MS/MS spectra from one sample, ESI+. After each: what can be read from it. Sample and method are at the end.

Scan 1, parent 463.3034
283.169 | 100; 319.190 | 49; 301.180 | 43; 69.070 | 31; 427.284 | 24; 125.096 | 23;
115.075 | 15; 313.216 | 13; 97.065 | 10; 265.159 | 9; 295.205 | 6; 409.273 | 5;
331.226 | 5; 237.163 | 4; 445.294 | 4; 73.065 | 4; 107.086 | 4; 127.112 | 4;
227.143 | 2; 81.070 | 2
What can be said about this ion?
Likely formula C27H42O6 ([M+H]+, ion C27H43O6+). Estimated probability 0.93. Elutes at 6.6 min.
Peaks:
- 69.070 C5H9+
- 73.065 C4H9O+
- 97.065 C6H9O+
- 115.075 C6H11O2+
- 125.096 C8H13O+
- 237.163 C18H21+
- 301.180 C19H25O3+ (loss of C8H18O3)
- 313.216 C21H29O2+ (loss of C6H14O4)
- 319.190 C19H27O4+ (loss of C8H16O2)
- 331.226 C21H31O3+ (loss of C6H12O3)
- 409.273 C27H37O3+ (loss of 3 H2O)
- 427.284 C27H39O4+ (loss of 2 H2O)
- 445.294 C27H41O5+ (loss of H2O)

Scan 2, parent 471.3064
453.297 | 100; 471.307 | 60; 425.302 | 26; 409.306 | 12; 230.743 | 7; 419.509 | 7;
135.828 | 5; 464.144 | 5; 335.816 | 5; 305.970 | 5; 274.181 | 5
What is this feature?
Tentative composition C27H44NaO5+. Estimated probability 0.77. Elutes at 6.6 min.
Peaks:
- 409.306 C26H42NaO2+ (loss of CH2O3)
- 425.302 C26H42NaO3+ (loss of CH2O2)
- 453.297 C27H42NaO4+ (loss of H2O)
- 471.307 C27H44NaO5+ (precursor)

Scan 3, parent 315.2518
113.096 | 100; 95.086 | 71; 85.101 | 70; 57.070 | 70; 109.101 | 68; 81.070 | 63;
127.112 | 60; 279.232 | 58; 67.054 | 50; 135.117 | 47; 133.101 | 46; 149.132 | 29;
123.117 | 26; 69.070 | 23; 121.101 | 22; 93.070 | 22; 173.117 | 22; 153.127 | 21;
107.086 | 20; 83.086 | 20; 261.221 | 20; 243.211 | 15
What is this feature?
A weak lead: FA 18:1;O2, C18H34O4, [M+H]+. Estimated probability 0.67. Elutes at 6.6 min.
Peaks:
- 57.070 C4H9+
- 67.054 C5H7+
- 69.070 C5H9+
- 81.070 C6H9+
- 83.086 C6H11+
- 85.101 C6H13+
- 93.070 C7H9+
- 95.086 C7H11+
- 107.086 C8H11+
- 109.101 C8H13+
- 113.096 C7H13O+
- 121.101 C9H13+ (loss of C9H22O4)
- 123.117 C9H15+ (loss of C9H20O4)
- 127.112 C8H15O+ (loss of C10H20O3)
- 133.101 C10H13+ (loss of C8H22O4)
- 135.117 C10H15+ (loss of C8H20O4)
- 149.132 C11H17+ (loss of C7H18O4)
- 153.127 C10H17O+ (loss of C8H18O3)
- 173.117 C9H17O3+ (loss of C9H18O)
- 243.211 C18H27+ (loss of H8O4)
- 261.221 C18H29O+ (loss of 3 H2O)
- 279.232 C18H31O2+ (loss of 2 H2O)

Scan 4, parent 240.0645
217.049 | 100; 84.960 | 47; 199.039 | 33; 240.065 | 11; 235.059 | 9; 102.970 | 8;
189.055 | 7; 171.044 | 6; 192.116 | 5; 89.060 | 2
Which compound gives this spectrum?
Probably not a sample metabolite as such: calcium adduct ion, CaC8H14N3O3+. Estimated probability 0.84. Elutes at 6.7 min.

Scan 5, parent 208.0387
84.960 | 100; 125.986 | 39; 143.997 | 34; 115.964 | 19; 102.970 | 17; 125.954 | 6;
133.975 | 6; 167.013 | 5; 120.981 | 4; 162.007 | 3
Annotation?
Probably not a sample metabolite as such: calcium adduct ion, CaC7H10N3O2+. Estimated probability 0.80. Elutes at 6.5 min.

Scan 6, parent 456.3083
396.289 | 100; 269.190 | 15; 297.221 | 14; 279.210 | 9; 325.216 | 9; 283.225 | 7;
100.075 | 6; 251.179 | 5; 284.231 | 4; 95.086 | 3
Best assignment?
Losses from the precursor: C2H4O2 to 396.289. Formula candidates: C28H42NO4+ (85% of fragment height). If right, neutral C28H41NO4, [M+H]+. If C28H42NO4+: fragments: 396.289 C26H38NO2+, 325.216 C22H29O2+, 297.221 C21H29O+, 279.210 C21H27+, 269.190 C19H25O+, 251.179 C19H23+, 100.075 C5H10NO+. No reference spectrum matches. Elutes at 6.5 min.

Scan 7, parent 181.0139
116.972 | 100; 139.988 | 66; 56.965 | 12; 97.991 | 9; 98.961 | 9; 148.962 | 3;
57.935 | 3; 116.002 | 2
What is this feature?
Likely inorganic or metal-containing ion. Estimated probability 0.80. Elutes at 6.9 min.

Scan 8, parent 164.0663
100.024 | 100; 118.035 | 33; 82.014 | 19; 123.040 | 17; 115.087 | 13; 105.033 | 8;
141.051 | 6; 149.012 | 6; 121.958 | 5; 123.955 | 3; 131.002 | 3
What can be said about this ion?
Probably not a sample metabolite as such: magnesium adduct ion, MgC6H10N3O+. Estimated probability 0.56. Elutes at 6.5 min.

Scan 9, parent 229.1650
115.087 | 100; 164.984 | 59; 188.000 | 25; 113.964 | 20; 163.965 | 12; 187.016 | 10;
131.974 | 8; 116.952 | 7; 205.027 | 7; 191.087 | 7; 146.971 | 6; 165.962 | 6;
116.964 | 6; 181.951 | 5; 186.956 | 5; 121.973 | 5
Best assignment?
Ion formula C10H21N4O2+; adduct and structure open. Elutes at 6.5 min.

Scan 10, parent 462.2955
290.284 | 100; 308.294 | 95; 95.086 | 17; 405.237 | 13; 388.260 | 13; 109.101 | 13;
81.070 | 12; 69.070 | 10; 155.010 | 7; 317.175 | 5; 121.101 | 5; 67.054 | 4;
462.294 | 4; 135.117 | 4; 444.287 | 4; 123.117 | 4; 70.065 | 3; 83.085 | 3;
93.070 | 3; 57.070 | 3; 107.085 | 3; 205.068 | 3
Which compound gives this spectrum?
Probably LPE O-18:3, C23H44NO6P, as [M+H]+. Estimated probability 0.81. Elutes at 6.9 min.
Peaks:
- 67.054 C5H7+
- 69.070 C5H9+
- 81.070 C6H9+
- 95.086 C7H11+
- 109.101 C8H13+
- 121.101 C9H13+
- 135.117 C10H15+
- 155.010 C3H8O5P+
- 290.284 C20H36N+ (loss of C3H9O6P)
- 308.294 C20H38NO+ (loss of C3H7O5P)
- 388.260 C20H39NO4P+ (loss of C3H6O2)
- 462.294 C23H45NO6P+ (precursor)

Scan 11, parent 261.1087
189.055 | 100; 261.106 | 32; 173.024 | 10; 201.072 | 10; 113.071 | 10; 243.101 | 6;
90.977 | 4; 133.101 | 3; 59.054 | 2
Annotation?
Tentative composition C13H18NaO4+. This ion alone may not settle the call. Elutes at 6.8 min.

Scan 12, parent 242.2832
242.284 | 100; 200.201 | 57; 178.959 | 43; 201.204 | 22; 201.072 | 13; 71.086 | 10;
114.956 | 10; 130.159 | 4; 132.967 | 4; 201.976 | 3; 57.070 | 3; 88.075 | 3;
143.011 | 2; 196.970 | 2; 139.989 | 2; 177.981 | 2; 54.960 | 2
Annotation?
Ion formula C16H36N+; adduct and structure open. A better scan would help confirm this. Some main peaks are unassigned, so the spectrum may be mixed. Elutes at 6.8 min.

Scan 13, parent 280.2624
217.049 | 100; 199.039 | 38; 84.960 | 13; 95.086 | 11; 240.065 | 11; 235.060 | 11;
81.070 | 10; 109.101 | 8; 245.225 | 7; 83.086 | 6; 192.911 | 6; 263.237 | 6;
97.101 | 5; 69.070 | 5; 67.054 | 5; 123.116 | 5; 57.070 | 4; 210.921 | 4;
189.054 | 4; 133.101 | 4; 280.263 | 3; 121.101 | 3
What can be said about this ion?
Ion formula C18H34NO+; adduct and structure open. This ion alone may not settle the call. Some main peaks are unassigned, so the spectrum may be mixed. Elutes at 6.8 min.

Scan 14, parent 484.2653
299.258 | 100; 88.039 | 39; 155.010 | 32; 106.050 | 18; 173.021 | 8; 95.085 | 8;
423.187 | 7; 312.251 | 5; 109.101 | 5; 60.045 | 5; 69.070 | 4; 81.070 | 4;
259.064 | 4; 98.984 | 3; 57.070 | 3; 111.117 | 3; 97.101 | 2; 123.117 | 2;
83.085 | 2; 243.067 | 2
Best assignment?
A weak lead: LPS 15:0, C21H42NO9P, [M+H]+. Estimated probability 0.59. Elutes at 6.6 min.
Peaks:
- 60.045 C2H6NO+
- 69.070 C5H9+
- 81.070 C6H9+
- 88.039 C3H6NO2+
- 95.085 C7H11+
- 106.050 C3H8NO3+
- 109.101 C8H13+
- 155.010 C3H8O5P+
- 173.021 C3H10O6P+
- 299.258 C18H35O3+ (loss of C3H8NO6P)

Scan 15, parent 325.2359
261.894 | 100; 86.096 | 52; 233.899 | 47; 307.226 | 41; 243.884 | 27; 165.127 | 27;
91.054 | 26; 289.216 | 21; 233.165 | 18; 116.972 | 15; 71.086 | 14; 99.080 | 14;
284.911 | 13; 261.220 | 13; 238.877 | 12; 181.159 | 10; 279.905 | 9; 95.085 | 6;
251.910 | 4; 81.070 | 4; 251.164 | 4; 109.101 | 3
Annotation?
Losses from the precursor: H2O to 307.226, 2 H2O to 289.216, CH2O2 + H2O to 261.220. Fragments with one fitting formula: 165.127 C11H17O+, 99.080 C6H11O+, 95.085 C7H11+, 91.054 C7H7+, 86.096 C5H12N+, 71.086 C5H11+. Possible markers: 91.054 (benzyl or tropylium), 86.096 (leucine or isoleucine immonium). No formula scored well. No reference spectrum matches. Elutes at 6.8 min.

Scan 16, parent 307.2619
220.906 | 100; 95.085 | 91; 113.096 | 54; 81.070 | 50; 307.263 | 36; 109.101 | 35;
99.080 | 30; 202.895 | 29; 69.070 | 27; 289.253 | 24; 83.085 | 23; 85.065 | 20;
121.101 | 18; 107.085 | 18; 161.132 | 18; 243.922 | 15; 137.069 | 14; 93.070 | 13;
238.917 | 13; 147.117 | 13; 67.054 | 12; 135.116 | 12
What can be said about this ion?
Ion formula C20H35O2+; adduct and structure open. Estimated probability 1.00. Elutes at 6.4 min.
Peaks:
- 67.054 C5H7+
- 69.070 C5H9+
- 81.070 C6H9+
- 83.085 C6H11+
- 85.065 C5H9O+
- 93.070 C7H9+
- 95.085 C7H11+
- 99.080 C6H11O+
- 107.085 C8H11+
- 109.101 C8H13+ (loss of C12H22O2)
- 113.096 C7H13O+ (loss of C13H22O)
- 121.101 C9H13+ (loss of C11H22O2)
- 135.116 C10H15+ (loss of C10H20O2)
- 147.117 C11H15+ (loss of C9H20O2)
- 161.132 C12H17+ (loss of C8H18O2)
- 289.253 C20H33O+ (loss of H2O)
- 307.263 C20H35O2+ (precursor)

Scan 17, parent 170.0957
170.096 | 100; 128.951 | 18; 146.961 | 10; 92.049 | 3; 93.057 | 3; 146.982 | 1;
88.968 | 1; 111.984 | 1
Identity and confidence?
Ion formula C12H12N+; adduct and structure open. Elutes at 6.6 min.

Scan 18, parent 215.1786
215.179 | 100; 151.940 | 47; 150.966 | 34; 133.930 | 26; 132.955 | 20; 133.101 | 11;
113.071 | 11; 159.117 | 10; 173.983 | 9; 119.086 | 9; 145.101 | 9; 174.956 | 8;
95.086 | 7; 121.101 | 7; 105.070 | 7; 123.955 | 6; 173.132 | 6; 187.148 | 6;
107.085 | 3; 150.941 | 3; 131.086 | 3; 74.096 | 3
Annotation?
Ion formula C16H23+; adduct and structure open. A better scan would help confirm this. Some main peaks are unassigned, so the spectrum may be mixed. Elutes at 6.7 min.

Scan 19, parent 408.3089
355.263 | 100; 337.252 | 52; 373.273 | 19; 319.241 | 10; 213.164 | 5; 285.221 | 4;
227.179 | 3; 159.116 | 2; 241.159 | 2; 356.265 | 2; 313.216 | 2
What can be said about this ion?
[M+NH4]+ of C24H38O4; probably 7alpha-hydroxy-3-oxo-5beta-cholan-24-oate, CC(CCC(=O)O)C1CCC2C3C(O)CC4CC(=O)CCC4(C)C3CCC12C or a near isomer. Likely class: Steroids and steroid derivatives. Estimated probability 0.83. Elutes at 6.7 min.
Peaks:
- 213.164 C16H21+ (loss of C8H21NO4)
- 319.241 C24H31+ (loss of H11NO4)
- 337.252 C24H33O+ (loss of H9NO3)
- 355.263 C24H35O2+ (loss of 2 H2O + NH3)
- 373.273 C24H37O3+ (loss of H2O + NH3)
Possible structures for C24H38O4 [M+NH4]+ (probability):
- 12alpha-hydroxy-3-oxo-5beta-cholan-24-oate, CC(CCC(=O)O)C1CCC2C3CCC4CC(=O)CCC4(C)C3CC(O)C12C (0.28)
- 7alpha-hydroxy-3-oxo-5beta-cholan-24-oate, CC(CCC(=O)O)C1CCC2C3C(O)CC4CC(=O)CCC4(C)C3CCC12C (0.21)
- CC(CCC(=O)O)C1CCC2C3CC(=O)C4CC(O)CCC4(C)C3CCC12C (0.03)
- none of these (0.48)

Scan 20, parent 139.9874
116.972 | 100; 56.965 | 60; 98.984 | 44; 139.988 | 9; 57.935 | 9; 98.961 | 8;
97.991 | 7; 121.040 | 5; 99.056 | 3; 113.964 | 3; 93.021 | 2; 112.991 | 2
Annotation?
Likely inorganic or metal-containing ion. Estimated probability 0.80. Elutes at 6.5 min.

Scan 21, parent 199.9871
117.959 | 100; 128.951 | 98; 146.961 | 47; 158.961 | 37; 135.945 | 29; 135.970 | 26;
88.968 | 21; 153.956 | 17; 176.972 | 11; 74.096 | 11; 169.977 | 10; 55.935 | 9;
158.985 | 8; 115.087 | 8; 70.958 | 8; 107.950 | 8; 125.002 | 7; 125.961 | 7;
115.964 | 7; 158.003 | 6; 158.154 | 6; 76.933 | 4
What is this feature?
Likely inorganic or metal-containing ion. Estimated probability 0.80. Elutes at 6.4 min.

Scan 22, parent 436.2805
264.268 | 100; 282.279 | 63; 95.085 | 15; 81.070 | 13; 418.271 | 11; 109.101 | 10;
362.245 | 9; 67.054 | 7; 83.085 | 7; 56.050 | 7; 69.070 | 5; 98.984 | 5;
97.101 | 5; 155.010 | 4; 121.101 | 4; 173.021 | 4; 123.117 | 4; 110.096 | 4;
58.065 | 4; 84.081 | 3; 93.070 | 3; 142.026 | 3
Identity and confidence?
Probably LPE O-16:2, C21H42NO6P, as [M+H]+. Estimated probability 0.75. Elutes at 6.7 min.
Peaks:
- 56.050 C3H6N+
- 67.054 C5H7+
- 69.070 C5H9+
- 81.070 C6H9+
- 83.085 C6H11+
- 95.085 C7H11+
- 97.101 C7H13+
- 98.984 H4O4P+
- 109.101 C8H13+
- 121.101 C9H13+
- 123.117 C9H15+
- 155.010 C3H8O5P+
- 173.021 C3H10O6P+
- 264.268 C18H34N+ (loss of C3H9O6P)
- 282.279 C18H36NO+ (loss of C3H7O5P)
- 362.245 C18H37NO4P+ (loss of C3H6O2)
- 418.271 C21H41NO5P+ (loss of H2O)

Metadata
Organism: Pan troglodytes
Mass spectrometer: Q Exactive
Method: LC-MS/MS, Q Exactive, DDA
Extract: 50% methanol
Material: feces
Study: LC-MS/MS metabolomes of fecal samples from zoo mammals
Keywords: Feces
